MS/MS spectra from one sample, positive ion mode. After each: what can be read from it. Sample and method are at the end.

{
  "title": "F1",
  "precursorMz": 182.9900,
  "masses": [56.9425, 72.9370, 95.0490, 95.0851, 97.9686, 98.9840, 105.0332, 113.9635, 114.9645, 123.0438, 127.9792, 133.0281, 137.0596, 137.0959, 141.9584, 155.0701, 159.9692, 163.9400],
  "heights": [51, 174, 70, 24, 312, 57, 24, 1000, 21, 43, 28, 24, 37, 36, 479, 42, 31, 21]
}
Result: Likely inorganic or metal-containing ion. Eluted at 418 s.

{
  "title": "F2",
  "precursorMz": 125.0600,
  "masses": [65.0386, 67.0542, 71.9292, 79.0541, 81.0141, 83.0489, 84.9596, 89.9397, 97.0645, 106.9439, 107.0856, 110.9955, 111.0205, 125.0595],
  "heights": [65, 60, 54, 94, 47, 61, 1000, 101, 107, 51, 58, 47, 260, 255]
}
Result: Ion formula C7H9O2+; adduct and structure open. This scan alone may not settle the call. Much of the strong signal is not assigned to this ion. Eluted at 418 s.

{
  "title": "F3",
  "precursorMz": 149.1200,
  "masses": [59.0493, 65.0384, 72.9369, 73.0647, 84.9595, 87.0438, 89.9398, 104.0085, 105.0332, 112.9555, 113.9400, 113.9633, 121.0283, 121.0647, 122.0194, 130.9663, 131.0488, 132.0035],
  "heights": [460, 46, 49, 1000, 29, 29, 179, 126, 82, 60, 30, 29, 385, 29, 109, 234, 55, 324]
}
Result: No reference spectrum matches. Formula: undetermined. Eluted at 419 s.

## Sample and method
Listed for the study as a whole: Bacteria, Fungi
Mass spectrometer: Q Exactive Plus
Preparation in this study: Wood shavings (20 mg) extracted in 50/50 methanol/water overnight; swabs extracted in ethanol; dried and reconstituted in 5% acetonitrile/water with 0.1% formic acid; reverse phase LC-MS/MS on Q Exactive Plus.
Sample: material: wood shavings extract; method: reverse phase LC-MS/MS, Q Exactive Plus; extract: 50% methanol soak
Dataset: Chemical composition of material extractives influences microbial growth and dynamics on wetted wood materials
Keywords: metabolomics, built environment, wood
Repository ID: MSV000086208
